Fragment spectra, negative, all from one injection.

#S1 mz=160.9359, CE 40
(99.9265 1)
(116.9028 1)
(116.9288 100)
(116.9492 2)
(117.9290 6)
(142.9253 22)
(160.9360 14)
Reads as inorganic or metal-containing ion. RT 14.4 min.

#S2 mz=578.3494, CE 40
(52.9024 11)
(59.0140 25) C2H3O2-
(78.9593 20) O3P-
(79.8889 12)
(112.0510 12)
(128.0362 41) C5H6NO3-
(143.0468 40)
(210.0895 14) C11H14O4-•
(254.0800 28) C8H17NO6P-
(272.0912 28) C8H19NO7P-
(279.2336 100) C18H31O2-
(434.7991 14)
(504.3127 33)
Likely the lipid LPC 18:2 (C26H50NO7P, [M+CH3COO]-). This scan alone may not settle the call. RT 14.5 min.

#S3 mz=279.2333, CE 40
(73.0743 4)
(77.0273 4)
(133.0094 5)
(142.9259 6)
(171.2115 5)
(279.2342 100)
Tentative composition C18H31O2-. May be an in-source fragment. RT 14.5 min.

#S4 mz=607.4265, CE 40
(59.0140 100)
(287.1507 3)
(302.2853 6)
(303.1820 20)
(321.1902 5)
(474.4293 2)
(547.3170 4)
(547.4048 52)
Losses from the precursor: C2H4O2 to 547.4048. Tentative formulas, best first: C32H63O8S- 0.83. Under C32H63O8S-: peaks explained: 547.4048 C30H59O6S-, 321.1902 C19H29O2S-, 303.1820 C15H27O6-, 59.0140 C2H3O2-. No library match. RT 14.6 min.

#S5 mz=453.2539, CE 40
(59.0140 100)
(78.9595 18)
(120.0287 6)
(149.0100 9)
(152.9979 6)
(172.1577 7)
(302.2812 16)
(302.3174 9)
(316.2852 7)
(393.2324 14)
Losses from the precursor: C2H4O2 to 393.2324. Formula: undetermined. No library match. RT 14.5 min.

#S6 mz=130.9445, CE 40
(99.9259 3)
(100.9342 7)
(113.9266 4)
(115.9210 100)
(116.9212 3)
Reads as inorganic or metal-containing ion. RT 14.5 min.

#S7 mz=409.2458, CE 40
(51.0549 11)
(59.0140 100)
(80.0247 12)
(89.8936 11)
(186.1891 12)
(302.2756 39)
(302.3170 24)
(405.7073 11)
Tentative composition C19H37O9-. This scan alone may not settle the call. Much of the strong signal is not assigned to this ion. RT 14.5 min.

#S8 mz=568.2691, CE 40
(78.9593 54) O3P-
(96.9698 6) H2O4P-
(150.9810 1)
(152.9673 1)
(152.9963 100) C3H6O5P-
(153.0328 1)
(171.0072 3)
(481.2371 37) C25H38O7P- loss of C3H5NO2
(568.2692 4) precursor
Likely the lipid LPS 22:6 (C28H44NO9P, [M-H]-). RT 14.4 min.

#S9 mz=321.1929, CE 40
(74.9910 4)
(75.9625 1)
(76.9703 48)
(93.0015 2)
(94.9809 7)
(108.9967 1)
(118.9633 1)
(134.9943 4) C3H3O6-
(136.9735 2) C2HO7-
(149.0100 2) C4H5O6-
(150.9893 9) C3H3O7-
(152.9687 3)
(161.0105 1)
(211.1536 1)
(285.1720 1)
(287.1514 6) C14H23O6- loss of CH6O
(303.0973 1)
(303.1823 42) C15H27O6- loss of H2O
(304.1847 2)
(305.1617 7) C14H25O7- loss of CH4
(321.1928 100) precursor
Tentative composition C15H29O7-. Another ion of the same compound would help confirm this. RT 14.5 min.

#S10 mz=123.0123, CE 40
(60.9754 30) CHOS- loss of C2H6O2
(76.9704 20) CHO2S- loss of C2H6O
(90.9861 27) C2H3O2S- loss of CH4O
(94.9807 11) CH3O3S- loss of C2H4
(108.9966 100) C2H5O3S- loss of CH2
(123.0127 8) precursor
Tentative composition C3H7O3S-. RT 14.4 min.

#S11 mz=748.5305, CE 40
(56.0310 17)
(78.9593 43) O3P-
(281.2495 23) C18H33O2-
(283.2430 34) C21H31-
(300.7020 20)
(327.2328 100) C22H31O2-
(438.3005 30) C21H45NO6P-
(748.5333 99) precursor
A weak lead: PE O-38:6, C43H76NO7P, [M-H]-. RT 14.5 min.

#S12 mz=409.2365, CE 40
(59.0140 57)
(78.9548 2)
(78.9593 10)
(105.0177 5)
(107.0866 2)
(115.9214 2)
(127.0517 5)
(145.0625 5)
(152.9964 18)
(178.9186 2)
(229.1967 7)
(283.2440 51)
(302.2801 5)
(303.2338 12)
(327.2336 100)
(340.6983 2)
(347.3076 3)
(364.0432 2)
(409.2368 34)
The ion is C19H38O7P-. This scan alone may not settle the call. RT 14.6 min.

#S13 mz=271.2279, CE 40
(59.0136 2) C2H3O2-
(63.9712 3)
(79.9288 2)
(85.9311 3)
(114.1324 3)
(127.1388 3)
(172.0129 2)
(225.2231 42) C15H29O- loss of CH2O2
(253.2225 3)
(271.2287 100) precursor
Tentative composition C16H31O3-. RT 14.5 min.

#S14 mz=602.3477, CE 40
(59.0140 29) C2H3O2-
(78.9593 28) O3P-
(97.0708 3)
(102.0924 4)
(152.9960 6) C3H6O5P-
(168.0438 5) C4H11NO4P-
(224.0697 12) C7H15NO5P-
(242.0810 5) C7H17NO6P-
(259.2436 5) C19H31-
(303.2333 75) C20H31O2-
(528.3105 100) C27H47NO7P- loss of C3H6O2
(560.2160 4)
Tentative composition C30H53NO9P-. Class: Glycerophospholipids. RT 14.6 min.

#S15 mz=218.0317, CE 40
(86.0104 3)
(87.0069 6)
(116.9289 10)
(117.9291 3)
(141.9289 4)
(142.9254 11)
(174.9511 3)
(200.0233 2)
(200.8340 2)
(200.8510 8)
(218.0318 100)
Reads as inorganic or metal-containing ion. RT 14.6 min.

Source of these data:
Species: Mus musculus
MS platform: Thermo Q Exactive HF hybrid Orbitrap
Preparation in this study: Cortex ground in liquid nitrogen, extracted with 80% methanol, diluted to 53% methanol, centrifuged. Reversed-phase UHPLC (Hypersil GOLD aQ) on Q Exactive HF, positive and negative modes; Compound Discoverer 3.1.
Material: anterior cingulate cortex
Genotype: FMR1 knockout
Sample: chromatography: Reversed phase; Thermo Hypersil GOLD aQ (100 x 2.1mm,1.9um); sample source: Anterior Cingulate Cortex; treatment: KO
Project: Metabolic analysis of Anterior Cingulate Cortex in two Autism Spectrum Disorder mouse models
